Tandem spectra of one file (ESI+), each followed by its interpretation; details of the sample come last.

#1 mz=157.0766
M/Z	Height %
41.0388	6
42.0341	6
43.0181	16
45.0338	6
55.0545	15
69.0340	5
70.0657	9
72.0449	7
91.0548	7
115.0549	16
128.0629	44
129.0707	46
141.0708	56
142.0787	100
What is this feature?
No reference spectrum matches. Formula: undetermined. By mass alone: 129.0707 C10H9+, 115.0549 C9H7+, 55.0545 C4H7+, 41.0388 C3H5+. Collision energy 80.

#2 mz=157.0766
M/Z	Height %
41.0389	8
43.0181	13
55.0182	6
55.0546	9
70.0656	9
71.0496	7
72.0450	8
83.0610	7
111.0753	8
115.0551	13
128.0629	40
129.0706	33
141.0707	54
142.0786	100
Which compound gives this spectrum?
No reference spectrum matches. Formula: undetermined. By mass alone: 129.0706 C10H9+, 115.0551 C9H7+, 55.0546 C4H7+, 41.0389 C3H5+. Collision energy 80.

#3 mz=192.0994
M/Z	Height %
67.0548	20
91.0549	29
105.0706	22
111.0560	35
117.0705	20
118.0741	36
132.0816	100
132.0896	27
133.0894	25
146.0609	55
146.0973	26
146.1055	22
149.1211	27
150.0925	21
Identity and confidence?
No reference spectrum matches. Formula: undetermined. By mass alone: 67.0548 C5H7+. Collision energy 60.

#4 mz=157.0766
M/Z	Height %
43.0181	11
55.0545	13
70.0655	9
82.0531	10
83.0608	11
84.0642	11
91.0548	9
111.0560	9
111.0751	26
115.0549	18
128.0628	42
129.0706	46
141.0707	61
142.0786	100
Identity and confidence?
Ion formula probably C10H9N2+. This spectrum alone may not be enough to confirm it. Much of the strong signal is not assigned to this ion. Collision energy 80.

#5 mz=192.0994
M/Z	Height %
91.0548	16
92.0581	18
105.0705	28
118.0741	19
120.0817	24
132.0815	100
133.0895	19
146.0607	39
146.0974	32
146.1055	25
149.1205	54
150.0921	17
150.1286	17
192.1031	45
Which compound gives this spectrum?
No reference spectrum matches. Formula: undetermined. By mass alone: 150.0921 C9H12NO+. Collision energy 60.

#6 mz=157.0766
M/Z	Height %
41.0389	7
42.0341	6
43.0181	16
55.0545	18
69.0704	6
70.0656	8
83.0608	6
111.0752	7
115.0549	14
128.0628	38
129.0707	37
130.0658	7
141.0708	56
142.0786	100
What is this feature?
Ion formula probably C10H9N2+. This spectrum alone may not be enough to confirm it. Much of the strong signal is not assigned to this ion. Collision energy 80.

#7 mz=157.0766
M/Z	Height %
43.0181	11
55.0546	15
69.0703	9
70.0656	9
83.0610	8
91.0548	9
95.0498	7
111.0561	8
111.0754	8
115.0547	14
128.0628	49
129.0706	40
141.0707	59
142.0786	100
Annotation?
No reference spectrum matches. Formula: undetermined. By mass alone: 129.0706 C10H9+, 115.0547 C9H7+, 69.0703 C5H9+, 55.0546 C4H7+. Collision energy 80.

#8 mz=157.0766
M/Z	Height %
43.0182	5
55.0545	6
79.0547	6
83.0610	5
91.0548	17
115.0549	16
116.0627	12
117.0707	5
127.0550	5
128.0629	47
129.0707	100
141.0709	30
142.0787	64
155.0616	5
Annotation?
Ion formula probably C10H9N2+. This spectrum alone may not be enough to confirm it. Collision energy 80.

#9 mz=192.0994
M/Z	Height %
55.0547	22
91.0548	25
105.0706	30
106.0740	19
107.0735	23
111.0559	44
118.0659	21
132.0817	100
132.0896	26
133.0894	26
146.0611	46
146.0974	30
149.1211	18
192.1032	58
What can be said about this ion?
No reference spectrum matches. Formula: undetermined. By mass alone: 118.0659 C8H8N+, 55.0547 C4H7+. Collision energy 60.

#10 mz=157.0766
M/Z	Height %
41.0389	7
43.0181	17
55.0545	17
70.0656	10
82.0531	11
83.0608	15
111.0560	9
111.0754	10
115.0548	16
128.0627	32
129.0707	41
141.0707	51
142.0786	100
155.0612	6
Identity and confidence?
Ion formula probably C10H9N2+. This spectrum alone may not be enough to confirm it. Much of the strong signal is not assigned to this ion. Collision energy 80.

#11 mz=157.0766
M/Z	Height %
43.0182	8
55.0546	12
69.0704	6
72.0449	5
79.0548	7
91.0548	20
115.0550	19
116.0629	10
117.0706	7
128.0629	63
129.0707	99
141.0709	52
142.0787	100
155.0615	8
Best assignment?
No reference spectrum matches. Formula: undetermined. By mass alone: 155.0615 C10H7N2+, 129.0707 C10H9+, 115.0550 C9H7+, 79.0548 C6H7+, 69.0704 C5H9+, 55.0546 C4H7+. Collision energy 80.

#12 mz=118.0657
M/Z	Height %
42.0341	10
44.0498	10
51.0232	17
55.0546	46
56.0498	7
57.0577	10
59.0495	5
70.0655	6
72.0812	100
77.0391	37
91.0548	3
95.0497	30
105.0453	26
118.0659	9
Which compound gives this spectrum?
Ion formula probably C8H8N+. May be an in-source fragment. Much of the strong signal is not assigned to this ion. Collision energy 110.

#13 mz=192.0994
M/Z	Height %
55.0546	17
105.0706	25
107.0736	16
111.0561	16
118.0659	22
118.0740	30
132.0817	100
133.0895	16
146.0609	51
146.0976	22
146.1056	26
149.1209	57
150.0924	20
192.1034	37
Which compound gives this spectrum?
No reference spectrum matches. Formula: undetermined. By mass alone: 118.0659 C8H8N+, 55.0546 C4H7+. Collision energy 60.

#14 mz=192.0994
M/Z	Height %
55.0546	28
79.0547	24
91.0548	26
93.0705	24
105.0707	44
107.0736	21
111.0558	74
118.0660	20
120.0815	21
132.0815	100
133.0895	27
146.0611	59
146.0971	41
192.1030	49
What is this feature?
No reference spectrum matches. Formula: undetermined. By mass alone: 120.0815 C8H10N+, 93.0705 C7H9+, 79.0547 C6H7+, 55.0546 C4H7+. Collision energy 60.

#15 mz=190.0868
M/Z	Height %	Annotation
55.0546	71	C4H7+
58.0656	32	C3H8N+
72.0811	48
91.0546	100	C7H7+ (loss of C4H5NO2)
103.0396	42
105.0706	72	C8H9+ (loss of C3H3NO2)
106.0740	45
116.0501	54	C8H6N+ (loss of C3H6O2)
120.0901	35
121.0654	38	C8H9O+ (loss of C3H3NO)
130.0659	37	C9H8N+ (loss of C2H4O2)
144.0820	47	C10H10N+ (loss of CH2O2)
162.0561	57	C9H8NO2+ (loss of C2H4)
190.0880	55	C11H12NO2+ precursor
What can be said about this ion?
[M+H]+ of C11H11NO2; best candidate, uncertain: ethyl phenylcyanoacetate, CCOC(=O)C(C#N)c1ccccc1. Estimated probability 0.63. Collision energy 60.
Structure candidates for C11H11NO2 [M+H]+, most likely first: ethyl phenylcyanoacetate, CCOC(=O)C(C#N)c1ccccc1 63% | [cyano(phenyl)methyl] propanoate, CCC(=O)OC(C#N)c1ccccc1 4% | not listed 33%

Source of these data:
Acquired on: Thermo Orbitrap Exploris 480
Preparation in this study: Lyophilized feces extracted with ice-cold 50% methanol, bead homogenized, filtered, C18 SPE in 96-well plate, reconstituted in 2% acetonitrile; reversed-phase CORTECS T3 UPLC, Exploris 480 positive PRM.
Material: feces
Clinical group: ME/CFS patient
Extract: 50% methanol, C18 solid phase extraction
Sample: chromatography: Reversed phase; CORTECS UPLC T3 (50 x 2.1mm, 1.6um); condition: MECFS
Data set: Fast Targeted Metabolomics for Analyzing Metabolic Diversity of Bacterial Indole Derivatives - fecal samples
